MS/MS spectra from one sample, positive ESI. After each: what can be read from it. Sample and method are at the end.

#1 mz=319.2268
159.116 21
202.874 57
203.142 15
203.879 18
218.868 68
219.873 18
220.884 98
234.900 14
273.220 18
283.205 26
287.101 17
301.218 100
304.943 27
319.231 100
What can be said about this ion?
Fragments with one fitting formula: 159.116 C12H15+. No formula scored well. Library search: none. Observed at 12.7 min. Collision energy 32.

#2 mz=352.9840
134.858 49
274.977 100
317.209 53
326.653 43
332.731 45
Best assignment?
Likely inorganic or metal-containing ion. Estimated probability 0.65. The spectrum may be mixed. Observed at 12.6 min. Collision energy 32.

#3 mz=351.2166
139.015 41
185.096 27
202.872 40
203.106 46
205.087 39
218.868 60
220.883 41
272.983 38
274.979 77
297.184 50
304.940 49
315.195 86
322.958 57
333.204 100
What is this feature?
Losses from the precursor: 2 H2O to 315.195, 3 H2O to 297.184. No formula scored well. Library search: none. The spectrum may be mixed. Observed at 12.6 min. Collision energy 32.

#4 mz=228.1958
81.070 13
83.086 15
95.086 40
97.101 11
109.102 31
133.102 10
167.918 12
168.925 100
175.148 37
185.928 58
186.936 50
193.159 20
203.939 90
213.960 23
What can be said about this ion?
Ion formula probably C13H26NO2+. The call may need more than this one scan. Much of the strong signal is not assigned to this ion. The spectrum may be mixed. Observed at 12.6 min. Collision energy 32.

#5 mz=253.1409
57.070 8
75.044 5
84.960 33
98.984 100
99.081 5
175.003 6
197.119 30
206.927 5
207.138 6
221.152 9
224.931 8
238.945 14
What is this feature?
Ion formula probably C12H22NaO4+. The call may need more than this one scan. Estimated probability 0.64. The spectrum may be mixed. Observed at 12.6 min. Collision energy 32.
Peaks:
- 57.070 = C4H9+
- 75.044 = C3H7O2+
- 99.081 = C6H11O+

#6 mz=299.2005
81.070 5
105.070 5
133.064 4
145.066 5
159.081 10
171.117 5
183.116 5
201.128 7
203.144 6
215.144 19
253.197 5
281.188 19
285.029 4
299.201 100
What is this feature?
The ion is C20H27O2+. Estimated probability 1.00. The spectrum may be mixed. Observed at 12.6 min. Collision energy 32.
Peaks:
- 81.070 = C6H9+
- 105.070 = C8H9+
- 145.066 = C10H9O+
- 159.081 = C11H11O+
- 171.117 = C13H15+
- 183.116 = C14H15+
- 201.128 = C14H17O+
- 203.144 = C14H19O+
- 215.144 = C15H19O+
- 299.201 = C20H27O2+ precursor

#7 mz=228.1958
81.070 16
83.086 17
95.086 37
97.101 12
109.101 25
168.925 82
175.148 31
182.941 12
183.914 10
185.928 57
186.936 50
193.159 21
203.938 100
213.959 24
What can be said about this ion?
Ion formula probably C13H26NO2+. The call may need more than this one scan. Much of the strong signal is not assigned to this ion. The spectrum may be mixed. Observed at 12.7 min. Collision energy 32.

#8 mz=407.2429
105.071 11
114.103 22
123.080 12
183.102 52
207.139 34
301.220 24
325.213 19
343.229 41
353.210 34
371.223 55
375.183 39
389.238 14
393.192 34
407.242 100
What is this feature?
Ion formula probably C23H35O6+. This scan alone may not settle the call. Observed at 12.6 min. Collision energy 32.

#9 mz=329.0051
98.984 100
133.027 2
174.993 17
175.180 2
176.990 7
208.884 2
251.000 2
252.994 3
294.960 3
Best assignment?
Ion formula probably C9H19Cl3O4P+. The selected precursor is its M+2 isotope peak. Estimated probability 0.78. Observed at 12.7 min. Collision energy 32.

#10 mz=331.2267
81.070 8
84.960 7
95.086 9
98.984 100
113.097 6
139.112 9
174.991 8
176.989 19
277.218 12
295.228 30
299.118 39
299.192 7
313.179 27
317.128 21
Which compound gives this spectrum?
The ion is C21H31O3+. This scan alone may not settle the call. Much of the strong signal is not assigned to this ion. The spectrum may be mixed. Observed at 12.6 min. Collision energy 32.

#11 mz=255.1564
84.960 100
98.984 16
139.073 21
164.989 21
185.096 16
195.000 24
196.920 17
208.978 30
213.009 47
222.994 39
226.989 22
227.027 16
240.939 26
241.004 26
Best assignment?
No formula scored well. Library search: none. The spectrum may be mixed. Observed at 12.7 min. Collision energy 32.

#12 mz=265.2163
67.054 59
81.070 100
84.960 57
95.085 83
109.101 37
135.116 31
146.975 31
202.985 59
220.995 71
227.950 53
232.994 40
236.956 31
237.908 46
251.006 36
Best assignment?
Tentatively the lipid FA 17:3 (C17H28O2, [M+H]+). The spectrum may be mixed. Observed at 12.6 min. Collision energy 32.

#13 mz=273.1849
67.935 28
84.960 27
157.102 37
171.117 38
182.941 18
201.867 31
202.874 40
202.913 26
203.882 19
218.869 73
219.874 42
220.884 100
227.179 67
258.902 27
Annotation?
Losses from the precursor: CH2O2 to 227.179. Fragments with one fitting formula: 171.117 C13H15+, 157.102 C12H13+. No formula scored well. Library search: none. Observed at 12.6 min. Collision energy 32.

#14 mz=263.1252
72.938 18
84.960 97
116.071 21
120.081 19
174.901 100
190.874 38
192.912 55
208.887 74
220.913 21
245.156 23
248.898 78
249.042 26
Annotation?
Likely inorganic or metal-containing ion. Estimated probability 0.80. The spectrum may be mixed. Observed at 12.7 min. Collision energy 32.

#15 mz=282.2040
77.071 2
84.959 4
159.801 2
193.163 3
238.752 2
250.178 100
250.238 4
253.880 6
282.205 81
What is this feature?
[M+Na]+ of C14H29NO3, probably N,N-bis(2-hydroxyethyl)decanamide, CCCCCCCCCC(=O)N(CCO)CCO. Likely class: Fatty Acyls. This ion alone may not settle the call. Estimated probability 0.73. Observed at 12.7 min. Collision energy 32.
Peaks:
- 250.178 = C13H25NNaO2+
- 282.205 = C14H29NNaO3+ precursor

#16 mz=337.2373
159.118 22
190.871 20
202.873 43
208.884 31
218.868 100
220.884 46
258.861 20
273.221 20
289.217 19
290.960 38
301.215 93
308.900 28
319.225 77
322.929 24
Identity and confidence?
Ion C20H33O4+, likely [M+H]+ of C20H32O4; structure open. Observed at 12.7 min. Collision energy 32.

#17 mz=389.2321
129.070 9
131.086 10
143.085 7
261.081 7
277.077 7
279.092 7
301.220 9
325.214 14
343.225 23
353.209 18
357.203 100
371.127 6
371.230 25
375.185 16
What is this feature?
Ion formula probably C23H33O5+. This scan alone may not settle the call. Observed at 12.6 min. Collision energy 32.

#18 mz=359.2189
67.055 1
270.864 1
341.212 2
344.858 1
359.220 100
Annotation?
Ion formula probably C20H32NaO4+. Observed at 12.6 min. Collision energy 32.

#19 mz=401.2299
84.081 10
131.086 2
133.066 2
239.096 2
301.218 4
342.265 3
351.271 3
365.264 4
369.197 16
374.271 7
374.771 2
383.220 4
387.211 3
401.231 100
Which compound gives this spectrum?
Fragments with one fitting formula: 131.086 C10H11+, 84.081 C5H10N+. No formula scored well. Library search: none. The spectrum may be mixed. Observed at 12.6 min. Collision energy 32.

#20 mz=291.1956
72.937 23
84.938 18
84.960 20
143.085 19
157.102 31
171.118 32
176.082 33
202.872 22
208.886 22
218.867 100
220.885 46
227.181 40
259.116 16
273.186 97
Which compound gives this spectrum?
Ion formula probably C18H27O3+. Observed at 12.7 min. Collision energy 32.

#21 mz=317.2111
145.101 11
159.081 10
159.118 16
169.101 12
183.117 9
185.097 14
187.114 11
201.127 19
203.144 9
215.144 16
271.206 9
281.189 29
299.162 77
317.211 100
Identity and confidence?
The ion is C20H29O3+. Estimated probability 1.00. Observed at 12.6 min. Collision energy 32.
Peaks:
- 145.101 = C11H13+
- 159.081 = C11H11O+
- 159.118 = C12H15+
- 169.101 = C13H13+
- 183.117 = C14H15+
- 185.097 = C13H13O+
- 201.127 = C14H17O+
- 271.206 = C19H27O+
- 317.211 = C20H29O3+ precursor

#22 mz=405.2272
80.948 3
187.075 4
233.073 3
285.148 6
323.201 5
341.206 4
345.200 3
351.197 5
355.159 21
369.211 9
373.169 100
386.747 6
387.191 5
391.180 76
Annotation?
Ion formula probably C23H33O6+. This scan alone may not settle the call. Much of the strong signal is not assigned to this ion. The spectrum may be mixed. Observed at 12.7 min. Collision energy 32.

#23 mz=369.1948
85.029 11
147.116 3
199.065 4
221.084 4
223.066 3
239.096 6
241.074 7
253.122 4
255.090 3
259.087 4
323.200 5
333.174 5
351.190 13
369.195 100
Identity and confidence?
Losses from the precursor: 2 H2O to 333.174. Fragments with one fitting formula: 85.029 C4H5O2+. No formula scored well. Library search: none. Observed at 12.6 min. Collision energy 32.

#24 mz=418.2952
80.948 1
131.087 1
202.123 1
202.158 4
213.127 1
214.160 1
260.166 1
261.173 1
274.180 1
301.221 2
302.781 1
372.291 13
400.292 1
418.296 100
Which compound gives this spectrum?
Ion C25H40NO4+, likely [M+H]+ of C25H39NO4; structure open. Estimated probability 0.87. Observed at 12.6 min. Collision energy 32.
Peaks:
- 131.087 = C10H11+
- 202.123 = C13H16NO+
- 202.158 = C14H20N+
- 213.127 = C15H17O+
- 274.180 = C17H24NO2+
- 372.291 = C24H38NO2+
- 418.296 = C25H40NO4+ precursor

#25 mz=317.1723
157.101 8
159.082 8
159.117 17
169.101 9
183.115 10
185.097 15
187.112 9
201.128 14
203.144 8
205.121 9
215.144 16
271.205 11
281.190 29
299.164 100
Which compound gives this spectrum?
Ion formula probably C17H26NaO4+. The spectrum may be mixed. Observed at 12.6 min. Collision energy 32.

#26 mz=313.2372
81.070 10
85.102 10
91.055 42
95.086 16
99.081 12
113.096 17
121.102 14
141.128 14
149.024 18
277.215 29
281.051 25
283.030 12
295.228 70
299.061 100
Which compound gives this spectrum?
Losses from the precursor: H2O to 295.228. Fragments with one fitting formula: 141.128 C9H17O+, 121.102 C9H13+, 113.096 C7H13O+, 99.081 C6H11O+, 95.086 C7H11+, 91.055 C7H7+, 85.102 C6H13+, 81.070 C6H9+. No formula scored well. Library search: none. Observed at 12.6 min. Collision energy 32.

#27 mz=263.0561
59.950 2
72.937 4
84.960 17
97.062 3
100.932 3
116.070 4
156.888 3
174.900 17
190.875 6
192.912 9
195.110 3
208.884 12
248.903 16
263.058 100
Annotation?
Likely inorganic or metal-containing ion. Estimated probability 0.80. Observed at 12.6 min. Collision energy 32.

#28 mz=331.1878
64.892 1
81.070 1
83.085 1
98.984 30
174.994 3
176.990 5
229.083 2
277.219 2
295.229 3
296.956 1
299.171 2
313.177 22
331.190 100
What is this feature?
Ion formula probably C18H28NaO4+. Estimated probability 0.78. The spectrum may be mixed. Observed at 12.6 min. Collision energy 32.
Peaks:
- 81.070 = C6H9+
- 83.085 = C6H11+
- 229.083 = C12H14NaO3+
- 313.177 = C18H26NaO3+
- 331.190 = C18H28NaO4+ precursor

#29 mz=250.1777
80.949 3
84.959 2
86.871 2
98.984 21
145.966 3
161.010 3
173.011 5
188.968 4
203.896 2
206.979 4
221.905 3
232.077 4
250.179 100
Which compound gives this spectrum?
The ion is C13H25NNaO2+. This ion alone may not settle the call. Observed at 12.6 min. Collision energy 32.

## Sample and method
Species: Homo sapiens
MS platform: Thermo Q Exactive HF-X Orbitrap
Preparation in this study: Seminal plasma (50 µL) extracted with methanol containing tryptophan-d5, dried, reconstituted in water-methanol; reversed-phase UPLC HSS T3 C18, Q Exactive HF-X Orbitrap.
Material: seminal plasma
Clinical group: normal semen quality
Birth outcome: Live birth
Run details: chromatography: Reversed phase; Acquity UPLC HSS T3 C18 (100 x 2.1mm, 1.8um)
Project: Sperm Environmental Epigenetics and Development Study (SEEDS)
